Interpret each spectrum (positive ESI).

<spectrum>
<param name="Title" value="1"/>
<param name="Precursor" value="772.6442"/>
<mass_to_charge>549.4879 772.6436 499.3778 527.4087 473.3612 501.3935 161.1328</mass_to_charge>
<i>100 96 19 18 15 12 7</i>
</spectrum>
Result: Tentative composition C48H86NO6+. It comes off at 553 s.
Fragment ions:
- m/z 161.1328 C12H17+
- m/z 473.3612 C30H49O4+
- m/z 499.3778 C32H51O4+
- m/z 501.3935 C32H53O4+
- m/z 527.4087 C34H55O4+
- m/z 549.4879 C35H65O4+
- m/z 772.6436 C48H86NO6+ precursor

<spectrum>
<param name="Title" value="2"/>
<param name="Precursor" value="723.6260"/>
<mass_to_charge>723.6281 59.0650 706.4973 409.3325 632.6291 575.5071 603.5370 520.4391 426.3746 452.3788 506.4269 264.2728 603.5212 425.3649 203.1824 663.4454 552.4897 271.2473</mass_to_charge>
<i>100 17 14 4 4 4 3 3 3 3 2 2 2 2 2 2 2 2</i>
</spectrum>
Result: Tentative composition C43H83N2O6+. This ion alone may not settle the call. It comes off at 528 s.

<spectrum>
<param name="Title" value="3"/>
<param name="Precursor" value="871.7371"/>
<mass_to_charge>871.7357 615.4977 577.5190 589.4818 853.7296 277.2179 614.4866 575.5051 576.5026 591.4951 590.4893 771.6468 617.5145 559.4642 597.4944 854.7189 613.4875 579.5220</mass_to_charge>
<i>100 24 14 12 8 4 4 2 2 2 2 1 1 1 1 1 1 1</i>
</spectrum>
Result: Tentative composition C55H99O7+. It comes off at 547 s.
Fragment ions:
- m/z 277.2179 C18H29O2+
- m/z 575.5051 C37H67O4+
- m/z 577.5190 C37H69O4+
- m/z 589.4818 C37H65O5+
- m/z 615.4977 C39H67O5+
- m/z 617.5145 C39H69O5+
- m/z 853.7296 C55H97O6+ (loss of H2O)
- m/z 871.7357 C55H99O7+ precursor

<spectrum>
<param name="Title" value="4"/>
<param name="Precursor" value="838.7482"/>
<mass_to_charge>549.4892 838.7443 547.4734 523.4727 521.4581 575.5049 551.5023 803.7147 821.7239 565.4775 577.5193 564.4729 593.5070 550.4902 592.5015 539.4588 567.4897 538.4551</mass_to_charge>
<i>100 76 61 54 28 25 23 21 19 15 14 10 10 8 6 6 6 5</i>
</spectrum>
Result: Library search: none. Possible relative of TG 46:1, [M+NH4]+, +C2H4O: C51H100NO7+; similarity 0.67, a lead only. No confident formula. Neutral losses: NH3 to 821.7239, H2O + NH3 to 803.7147. It comes off at 541 s.

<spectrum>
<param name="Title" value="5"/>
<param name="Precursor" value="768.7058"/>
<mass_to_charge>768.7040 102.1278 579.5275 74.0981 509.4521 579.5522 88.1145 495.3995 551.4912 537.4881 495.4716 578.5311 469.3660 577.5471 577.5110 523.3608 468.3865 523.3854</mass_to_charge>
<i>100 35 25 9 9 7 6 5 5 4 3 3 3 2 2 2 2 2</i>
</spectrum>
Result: Tentative composition C47H94NO6+. A better scan would help confirm this. It comes off at 544 s.
Fragment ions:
- m/z 537.4881 C34H65O4+
- m/z 768.7040 C47H94NO6+ precursor

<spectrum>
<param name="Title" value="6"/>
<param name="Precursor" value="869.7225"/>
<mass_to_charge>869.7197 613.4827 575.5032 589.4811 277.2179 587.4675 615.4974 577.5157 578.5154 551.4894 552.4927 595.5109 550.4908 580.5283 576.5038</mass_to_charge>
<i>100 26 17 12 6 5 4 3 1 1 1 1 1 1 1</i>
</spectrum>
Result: Tentative composition C55H97O7+. It comes off at 546 s.
Fragment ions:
- m/z 277.2179 C18H29O2+
- m/z 575.5032 C37H67O4+
- m/z 587.4675 C37H63O5+
- m/z 589.4811 C37H65O5+
- m/z 613.4827 C39H65O5+
- m/z 615.4974 C39H67O5+
- m/z 869.7197 C55H97O7+ precursor

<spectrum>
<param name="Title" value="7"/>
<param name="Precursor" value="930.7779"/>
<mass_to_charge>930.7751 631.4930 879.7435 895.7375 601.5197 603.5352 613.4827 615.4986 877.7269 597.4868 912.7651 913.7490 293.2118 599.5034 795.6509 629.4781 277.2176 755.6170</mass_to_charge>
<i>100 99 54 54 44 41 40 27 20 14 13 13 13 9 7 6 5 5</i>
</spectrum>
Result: Tentative composition C57H104NO8+. It comes off at 537 s.
Fragment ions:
- m/z 277.2176 C18H29O2+
- m/z 293.2118 C18H29O3+
- m/z 597.4868 C39H65O4+
- m/z 599.5034 C39H67O4+
- m/z 601.5197 C39H69O4+
- m/z 603.5352 C39H71O4+
- m/z 613.4827 C39H65O5+
- m/z 615.4986 C39H67O5+
- m/z 629.4781 C39H65O6+
- m/z 631.4930 C39H67O6+
- m/z 755.6170 C48H83O6+
- m/z 877.7269 C57H97O6+ (loss of 2 H2O + NH3)
- m/z 895.7375 C57H99O7+ (loss of H2O + NH3)
- m/z 912.7651 C57H102NO7+ (loss of H2O)
- m/z 913.7490 C57H101O8+ (loss of NH3)
- m/z 930.7751 C57H104NO8+ precursor

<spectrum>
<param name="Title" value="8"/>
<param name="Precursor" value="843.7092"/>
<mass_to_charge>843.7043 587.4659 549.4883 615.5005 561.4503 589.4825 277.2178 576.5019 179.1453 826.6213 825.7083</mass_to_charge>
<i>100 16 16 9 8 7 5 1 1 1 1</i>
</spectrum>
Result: Tentative composition C51H96NaO7+. It comes off at 541 s.
Fragment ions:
- m/z 277.2178 C18H29O2+
- m/z 587.4659 C35H64NaO5+
- m/z 615.5005 C37H68NaO5+
- m/z 843.7043 C51H96NaO7+ precursor

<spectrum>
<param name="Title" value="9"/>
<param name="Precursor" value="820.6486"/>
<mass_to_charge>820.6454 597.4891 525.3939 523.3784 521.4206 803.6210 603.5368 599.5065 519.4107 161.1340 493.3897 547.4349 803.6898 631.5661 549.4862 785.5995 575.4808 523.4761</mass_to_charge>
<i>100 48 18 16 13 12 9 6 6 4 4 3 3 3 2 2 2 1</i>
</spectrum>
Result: Tentative composition C52H86NO6+. It comes off at 529 s.
Fragment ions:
- m/z 161.1340 C12H17+
- m/z 493.3897 C30H53O5+
- m/z 519.4107 C35H53NO2+•
- m/z 521.4206 C32H57O5+
- m/z 523.3784 C34H51O4+
- m/z 525.3939 C34H53O4+
- m/z 547.4349 C34H59O5+
- m/z 597.4891 C39H65O4+
- m/z 599.5065 C39H67O4+
- m/z 603.5368 C39H71O4+
- m/z 631.5661 C41H75O4+
- m/z 803.6210 C52H83O6+ (loss of NH3)
- m/z 820.6454 C52H86NO6+ precursor

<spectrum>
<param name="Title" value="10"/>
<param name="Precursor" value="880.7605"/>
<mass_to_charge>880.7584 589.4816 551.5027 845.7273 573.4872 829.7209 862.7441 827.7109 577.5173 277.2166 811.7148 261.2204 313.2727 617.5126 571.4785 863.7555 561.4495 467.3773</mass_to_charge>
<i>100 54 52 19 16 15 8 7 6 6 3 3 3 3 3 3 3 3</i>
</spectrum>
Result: Ion formula C53H102NO8+; adduct and structure open. It comes off at 547 s.
Fragment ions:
- m/z 261.2204 C18H29O+
- m/z 277.2166 C18H29O2+
- m/z 313.2727 C19H37O3+
- m/z 551.5027 C35H67O4+
- m/z 577.5173 C37H69O4+
- m/z 827.7109 C53H95O6+ (loss of 2 H2O + NH3)
- m/z 829.7209 C52H95NO6+•
- m/z 845.7273 C53H97O7+ (loss of H2O + NH3)
- m/z 880.7584 C53H102NO8+ precursor

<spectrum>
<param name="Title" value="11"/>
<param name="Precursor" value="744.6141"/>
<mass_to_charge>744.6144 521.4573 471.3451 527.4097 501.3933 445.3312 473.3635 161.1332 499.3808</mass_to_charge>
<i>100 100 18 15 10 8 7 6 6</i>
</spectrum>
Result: Tentative composition C46H82NO6+. It comes off at 531 s.
Fragment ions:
- m/z 161.1332 C12H17+
- m/z 445.3312 C28H45O4+
- m/z 473.3635 C30H49O4+
- m/z 499.3808 C32H51O4+
- m/z 501.3933 C32H53O4+
- m/z 521.4573 C33H61O4+
- m/z 527.4097 C34H55O4+
- m/z 744.6144 C46H82NO6+ precursor

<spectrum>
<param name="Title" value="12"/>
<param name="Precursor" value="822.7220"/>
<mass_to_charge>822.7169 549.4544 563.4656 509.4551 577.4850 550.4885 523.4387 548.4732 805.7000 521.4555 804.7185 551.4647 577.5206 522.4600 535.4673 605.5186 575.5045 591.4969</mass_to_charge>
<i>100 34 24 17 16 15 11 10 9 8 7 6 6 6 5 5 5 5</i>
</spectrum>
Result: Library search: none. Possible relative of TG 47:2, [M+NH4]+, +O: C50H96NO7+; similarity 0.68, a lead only. No confident formula. Neutral losses: NH3 to 805.7000, H2O to 804.7185. It comes off at 536 s.

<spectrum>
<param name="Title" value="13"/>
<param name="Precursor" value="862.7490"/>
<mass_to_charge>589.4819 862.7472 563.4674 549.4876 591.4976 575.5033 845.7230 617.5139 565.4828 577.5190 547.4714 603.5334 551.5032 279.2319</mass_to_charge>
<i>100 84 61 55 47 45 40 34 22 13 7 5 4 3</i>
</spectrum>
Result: C53H100NO7+; most likely C53H96O7 as [M+NH4]+. No structure assigned. It comes off at 552 s.
Fragment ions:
- m/z 547.4714 C35H63O4+
- m/z 549.4876 C35H65O4+
- m/z 563.4674 C35H63O5+
- m/z 565.4828 C35H65O5+
- m/z 575.5033 C37H67O4+
- m/z 577.5190 C37H69O4+
- m/z 589.4819 C37H65O5+
- m/z 591.4976 C37H67O5+
- m/z 603.5334 C39H71O4+
- m/z 617.5139 C39H69O5+
- m/z 845.7230 C53H97O7+ (loss of NH3)
- m/z 862.7472 C53H100NO7+ precursor

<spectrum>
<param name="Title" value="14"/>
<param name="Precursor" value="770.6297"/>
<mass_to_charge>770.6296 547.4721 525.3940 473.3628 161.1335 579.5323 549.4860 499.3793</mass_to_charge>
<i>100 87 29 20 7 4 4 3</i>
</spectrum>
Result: Tentative composition C48H84NO6+. It comes off at 536 s.
Fragment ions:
- m/z 161.1335 C12H17+
- m/z 473.3628 C30H49O4+
- m/z 525.3940 C34H53O4+
- m/z 547.4721 C35H63O4+
- m/z 549.4860 C35H65O4+
- m/z 770.6296 C48H84NO6+ precursor

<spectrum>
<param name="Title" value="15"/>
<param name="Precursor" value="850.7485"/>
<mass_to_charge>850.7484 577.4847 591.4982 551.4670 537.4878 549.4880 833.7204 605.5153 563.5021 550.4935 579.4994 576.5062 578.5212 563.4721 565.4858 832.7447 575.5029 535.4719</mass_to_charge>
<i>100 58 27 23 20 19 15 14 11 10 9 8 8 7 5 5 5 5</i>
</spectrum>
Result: Tentative composition C52H100NO7+. It comes off at 554 s.
Fragment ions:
- m/z 535.4719 C34H63O4+
- m/z 537.4878 C34H65O4+
- m/z 549.4880 C35H65O4+
- m/z 551.4670 C34H63O5+
- m/z 563.4721 C35H63O5+
- m/z 563.5021 C36H67O4+
- m/z 565.4858 C35H65O5+
- m/z 575.5029 C37H67O4+
- m/z 577.4847 C36H65O5+
- m/z 579.4994 C36H67O5+
- m/z 591.4982 C37H67O5+
- m/z 605.5153 C38H69O5+
- m/z 832.7447 C52H98NO6+ (loss of H2O)
- m/z 833.7204 C52H97O7+ (loss of NH3)
- m/z 850.7484 C52H100NO7+ precursor

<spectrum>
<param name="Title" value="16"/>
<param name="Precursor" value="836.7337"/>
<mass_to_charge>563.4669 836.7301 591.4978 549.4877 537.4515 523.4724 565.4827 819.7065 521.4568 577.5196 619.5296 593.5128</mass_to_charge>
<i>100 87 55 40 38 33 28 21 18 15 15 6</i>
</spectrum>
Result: C51H98NO7+; most likely C51H94O7 as [M+NH4]+. No structure assigned. It comes off at 544 s.
Fragment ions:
- m/z 521.4568 C33H61O4+
- m/z 523.4724 C33H63O4+
- m/z 537.4515 C33H61O5+
- m/z 549.4877 C35H65O4+
- m/z 563.4669 C35H63O5+
- m/z 565.4827 C35H65O5+
- m/z 577.5196 C37H69O4+
- m/z 591.4978 C37H67O5+
- m/z 593.5128 C37H69O5+
- m/z 619.5296 C39H71O5+
- m/z 819.7065 C51H95O7+ (loss of NH3)
- m/z 836.7301 C51H98NO7+ precursor

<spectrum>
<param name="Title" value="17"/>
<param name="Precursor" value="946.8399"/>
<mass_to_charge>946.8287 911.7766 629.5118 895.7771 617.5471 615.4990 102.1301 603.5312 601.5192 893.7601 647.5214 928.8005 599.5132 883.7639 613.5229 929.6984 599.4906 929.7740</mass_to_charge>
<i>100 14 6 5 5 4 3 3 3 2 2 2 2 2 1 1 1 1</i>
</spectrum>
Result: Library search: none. No confident formula. It comes off at 554 s.

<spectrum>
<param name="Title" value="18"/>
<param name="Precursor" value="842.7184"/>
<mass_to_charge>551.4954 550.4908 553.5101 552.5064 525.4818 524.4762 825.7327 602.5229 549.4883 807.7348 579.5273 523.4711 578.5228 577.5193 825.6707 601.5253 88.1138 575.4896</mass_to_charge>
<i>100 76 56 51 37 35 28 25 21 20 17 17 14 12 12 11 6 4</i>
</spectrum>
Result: Tentative composition C51H97NNaO6+. This ion alone may not settle the call. It comes off at 554 s.

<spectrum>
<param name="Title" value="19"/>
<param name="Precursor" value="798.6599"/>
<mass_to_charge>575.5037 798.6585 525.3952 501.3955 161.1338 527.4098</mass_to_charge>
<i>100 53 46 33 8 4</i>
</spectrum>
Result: Tentative composition C50H88NO6+. It comes off at 556 s.
Fragment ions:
- m/z 161.1338 C12H17+
- m/z 501.3955 C32H53O4+
- m/z 525.3952 C34H53O4+
- m/z 527.4098 C34H55O4+
- m/z 575.5037 C37H67O4+
- m/z 798.6585 C50H88NO6+ precursor

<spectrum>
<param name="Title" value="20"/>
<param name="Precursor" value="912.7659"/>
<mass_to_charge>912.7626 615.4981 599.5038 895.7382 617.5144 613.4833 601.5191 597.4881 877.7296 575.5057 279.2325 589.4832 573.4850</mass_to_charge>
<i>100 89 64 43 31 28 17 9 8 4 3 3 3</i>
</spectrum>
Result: Tentative composition C57H102NO7+. It comes off at 542 s.
Fragment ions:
- m/z 575.5057 C37H67O4+
- m/z 597.4881 C39H65O4+
- m/z 599.5038 C39H67O4+
- m/z 601.5191 C39H69O4+
- m/z 613.4833 C39H65O5+
- m/z 615.4981 C39H67O5+
- m/z 617.5144 C39H69O5+
- m/z 877.7296 C57H97O6+ (loss of H2O + NH3)
- m/z 895.7382 C57H99O7+ (loss of NH3)
- m/z 912.7626 C57H102NO7+ precursor

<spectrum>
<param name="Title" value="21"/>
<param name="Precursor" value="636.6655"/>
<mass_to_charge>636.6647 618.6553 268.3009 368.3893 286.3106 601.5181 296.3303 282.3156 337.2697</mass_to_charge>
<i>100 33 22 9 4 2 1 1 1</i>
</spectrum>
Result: [M+H]+ of C42H85NO2; a weak lead is N-[(2S,3R)-3-hydroxyoctadecan-2-yl]tetracosanamide, CCCCCCCCCCCCCCCCCCCCCCCC(=O)NC(C)C(O)CCCCCCCCCCCCCCC or something close to it. It comes off at 550 s.
Possible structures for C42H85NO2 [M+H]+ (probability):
- N-[(2S,3R)-3-hydroxyoctadecan-2-yl]tetracosanamide, CCCCCCCCCCCCCCCCCCCCCCCC(=O)NC(C)C(O)CCCCCCCCCCCCCCC: 0.53
- N-(1-hydroxyoctadecan-2-yl)tetracosanamide, CCCCCCCCCCCCCCCCCCCCCCCC(=O)NC(CO)CCCCCCCCCCCCCCCC: 0.05
- not listed: 0.42
Fragment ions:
- m/z 268.3009 C18H38N+
- m/z 286.3106 C18H40NO+
- m/z 296.3303 C20H42N+
- m/z 368.3893 C24H50NO+
- m/z 618.6553 C42H84NO+ (loss of H2O)
- m/z 636.6647 C42H86NO2+ precursor

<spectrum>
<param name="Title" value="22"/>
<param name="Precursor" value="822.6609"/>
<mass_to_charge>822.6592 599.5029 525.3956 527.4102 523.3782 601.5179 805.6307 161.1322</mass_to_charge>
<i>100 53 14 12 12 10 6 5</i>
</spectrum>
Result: C52H88NO6+; most likely C52H84O6 as [M+NH4]+. No structure assigned. It comes off at 546 s.
Fragment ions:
- m/z 161.1322 C12H17+
- m/z 523.3782 C34H51O4+
- m/z 525.3956 C34H53O4+
- m/z 527.4102 C34H55O4+
- m/z 599.5029 C39H67O4+
- m/z 601.5179 C39H69O4+
- m/z 822.6592 C52H88NO6+ precursor

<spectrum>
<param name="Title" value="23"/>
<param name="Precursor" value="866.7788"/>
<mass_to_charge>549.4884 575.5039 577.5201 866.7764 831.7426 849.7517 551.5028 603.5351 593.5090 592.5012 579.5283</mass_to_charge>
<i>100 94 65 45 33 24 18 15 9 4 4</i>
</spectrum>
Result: C53H104NO7+; most likely C53H100O7 as [M+NH4]+. No structure assigned. Likely class: Glycerolipids. It comes off at 552 s.
Fragment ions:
- m/z 549.4884 C35H65O4+
- m/z 551.5028 C35H67O4+
- m/z 577.5201 C37H69O4+
- m/z 831.7426 C53H99O6+ (loss of H2O + NH3)
- m/z 849.7517 C53H101O7+ (loss of NH3)
- m/z 866.7764 C53H104NO7+ precursor

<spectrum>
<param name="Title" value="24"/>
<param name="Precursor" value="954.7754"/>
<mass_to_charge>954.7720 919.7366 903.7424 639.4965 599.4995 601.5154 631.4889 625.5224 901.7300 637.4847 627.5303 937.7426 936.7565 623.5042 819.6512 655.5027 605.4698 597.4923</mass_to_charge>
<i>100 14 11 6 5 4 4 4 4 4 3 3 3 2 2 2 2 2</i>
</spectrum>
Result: Tentative composition C57H105NNaO8+. This ion alone may not settle the call. It comes off at 527 s.
Fragment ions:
- m/z 597.4923 C39H65O4+
- m/z 599.4995 C37H68NaO4+
- m/z 601.5154 C37H70NaO4+
- m/z 605.4698 C36H63NO6+•
- m/z 623.5042 C39H68NaO4+
- m/z 627.5303 C39H72NaO4+
- m/z 631.4889 C37H68NaO6+
- m/z 637.4847 C39H66NaO5+
- m/z 639.4965 C39H68NaO5+
- m/z 954.7720 C57H105NNaO8+ precursor

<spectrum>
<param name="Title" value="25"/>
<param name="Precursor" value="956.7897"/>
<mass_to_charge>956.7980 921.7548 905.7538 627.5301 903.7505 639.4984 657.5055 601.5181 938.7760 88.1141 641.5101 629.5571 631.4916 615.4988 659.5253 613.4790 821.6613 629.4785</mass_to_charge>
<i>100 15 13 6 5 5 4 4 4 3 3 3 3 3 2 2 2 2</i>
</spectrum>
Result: Tentative composition C59H106NO8+. It comes off at 539 s.
Fragment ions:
- m/z 601.5181 C39H69O4+
- m/z 615.4988 C39H67O5+
- m/z 629.4785 C39H65O6+
- m/z 631.4916 C39H67O6+
- m/z 639.4984 C41H67O5+
- m/z 659.5253 C41H71O6+
- m/z 903.7505 C59H99O6+ (loss of 2 H2O + NH3)
- m/z 905.7538 C58H99NO6+•
- m/z 921.7548 C59H101O7+ (loss of H2O + NH3)
- m/z 956.7980 C59H106NO8+ precursor

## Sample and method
Organism: Homo sapiens
Method: positive ion mode
Material: white adipose tissue
Treatment: vehicle control (untreated)
Study: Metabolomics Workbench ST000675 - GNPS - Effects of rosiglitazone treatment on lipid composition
